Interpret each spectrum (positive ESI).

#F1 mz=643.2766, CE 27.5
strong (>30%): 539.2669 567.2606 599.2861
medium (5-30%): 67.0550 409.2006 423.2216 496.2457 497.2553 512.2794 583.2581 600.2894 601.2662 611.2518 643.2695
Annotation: Likely formula C35H38N4O8 ([M+H]+, ion C35H39N4O8+).
Fragment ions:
- 611.2518 C34H35N4O7+
- 601.2662 C33H37N4O7+
- 599.2861 C34H39N4O6+
- 567.2606 C33H35N4O5+
- 496.2457 C27H34N3O6+
- 423.2216 C29H29NO2+•
- 67.0550 C5H7+

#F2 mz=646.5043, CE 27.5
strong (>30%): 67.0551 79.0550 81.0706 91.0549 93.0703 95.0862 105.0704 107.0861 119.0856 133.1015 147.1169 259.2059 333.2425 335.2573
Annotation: Best ion formula, uncertain: C39H68NO6+.
Fragment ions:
- 333.2425 C21H33O3+
- 259.2059 C18H27O+
- 147.1169 C11H15+
- 133.1015 C10H13+
- 119.0856 C9H11+
- 107.0861 C8H11+
- 105.0704 C8H9+
- 95.0862 C7H11+
- 93.0703 C7H9+
- 91.0549 C7H7+
- 81.0706 C6H9+
- 79.0550 C6H7+
- 67.0551 C5H7+

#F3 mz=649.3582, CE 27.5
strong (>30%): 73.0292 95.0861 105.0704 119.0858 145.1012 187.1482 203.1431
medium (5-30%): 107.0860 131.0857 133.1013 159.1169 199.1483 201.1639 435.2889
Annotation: Likely formula C35H52O11 ([M+H]+, ion C35H53O11+).
Fragment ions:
- 203.1431 C14H19O+
- 201.1639 C15H21+
- 199.1483 C15H19+
- 187.1482 C14H19+
- 159.1169 C12H15+
- 145.1012 C11H13+
- 133.1013 C10H13+
- 131.0857 C10H11+
- 119.0858 C9H11+
- 107.0860 C8H11+
- 105.0704 C8H9+
- 95.0861 C7H11+
- 73.0292 C3H5O2+

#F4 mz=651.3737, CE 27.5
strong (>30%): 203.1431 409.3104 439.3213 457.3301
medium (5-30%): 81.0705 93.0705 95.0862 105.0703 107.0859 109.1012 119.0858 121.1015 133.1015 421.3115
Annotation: Likely formula C35H54O11 ([M+H]+, ion C35H55O11+).
Fragment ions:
- 439.3213 C29H43O3+
- 421.3115 C29H41O2+
- 409.3104 C28H41O2+
- 203.1431 C14H19O+
- 133.1015 C10H13+
- 121.1015 C9H13+
- 119.0858 C9H11+
- 109.1012 C8H13+
- 107.0859 C8H11+
- 105.0703 C8H9+
- 95.0862 C7H11+
- 93.0705 C7H9+
- 81.0705 C6H9+

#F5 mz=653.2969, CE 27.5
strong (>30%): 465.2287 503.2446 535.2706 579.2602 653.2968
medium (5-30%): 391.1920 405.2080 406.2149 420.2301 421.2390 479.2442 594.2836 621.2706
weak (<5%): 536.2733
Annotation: Likely formula C37H40N4O7 ([M+H]+, ion C37H41N4O7+).
Ranked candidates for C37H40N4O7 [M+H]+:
- C=Cc1c2[nH]c(c1C)C=C1N=C(C(=C(O)C(=O)OC)C3=NC(=CC4=NC(=C2)C(C)=C4CC)C(C)=C3C(=O)OC)C(CCC(=O)OC)C1C: 0.07
- C=Cc1c(C)c2cc3nc(c4c5nc(cc6[nH]c(cc1[nH]2)c(C)c6CC)C(C)=C5C(=O)OC4(OC)C(=O)OC)C(CCC(=O)OC)C3C: 0.04
- something else: 0.89
Fragment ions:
- 653.2968 precursor
- 621.2706 C36H37N4O6+
- 594.2836 C35H38N4O5+•
- 579.2602 C34H35N4O5+
- 420.2301 C25H30N3O3+

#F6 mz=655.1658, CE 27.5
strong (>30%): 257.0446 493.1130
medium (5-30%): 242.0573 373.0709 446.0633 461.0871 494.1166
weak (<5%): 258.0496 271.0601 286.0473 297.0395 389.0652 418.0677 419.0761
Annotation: Best ion formula, uncertain: C32H31O15+.
Fragment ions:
- 493.1130 C26H21O10+
- 461.0871 C25H17O9+
- 419.0761 C23H15O8+
- 373.0709 C22H13O6+
- 271.0601 C15H11O5+
- 257.0446 C14H9O5+

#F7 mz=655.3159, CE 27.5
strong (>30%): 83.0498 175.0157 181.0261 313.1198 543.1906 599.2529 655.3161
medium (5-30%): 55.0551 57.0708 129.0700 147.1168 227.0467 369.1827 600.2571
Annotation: Best ion formula, uncertain: C33H53O9P2+.
Ranked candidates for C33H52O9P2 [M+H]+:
- CC(C)(C)c1ccc(OP(=O)(O)OCC2(CO)COP(=O)(Oc3ccc(C(C)(C)C)cc3C(C)(C)C)OC2)c(C(C)(C)C)c1 (in silico): 0.13
- something else: 0.87
Fragment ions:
- 655.3161 precursor
- 599.2529 C29H45O9P2+
- 543.1906 C25H37O9P2+
- 369.1827 C19H30O5P+
- 313.1198 C15H22O5P+
- 227.0467 C10H12O4P+
- 181.0261 C5H10O5P+
- 175.0157 C6H8O4P+
- 147.1168 C11H15+
- 129.0700 C10H9+
- 83.0498 C5H7O+
- 57.0708 C4H9+
- 55.0551 C4H7+

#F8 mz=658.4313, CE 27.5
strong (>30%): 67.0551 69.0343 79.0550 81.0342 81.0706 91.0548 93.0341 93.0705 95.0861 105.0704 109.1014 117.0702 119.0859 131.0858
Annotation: By mass alone: 131.0858 C10H11+, 119.0859 C9H11+, 117.0702 C9H9+, 109.1014 C8H13+, 105.0704 C8H9+, 95.0861 C7H11+, 93.0705 C7H9+, 93.0341 C6H5O+, 91.0548 C7H7+, 81.0706 C6H9+, 81.0342 C5H5O+. No confident formula. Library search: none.

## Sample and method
Study organism: Platycodon grandiflorus
Mass spectrometer: Q Exactive
Study: Reference metabolome of Platycodon grandiflorus, several tissues, redundant spectra removed
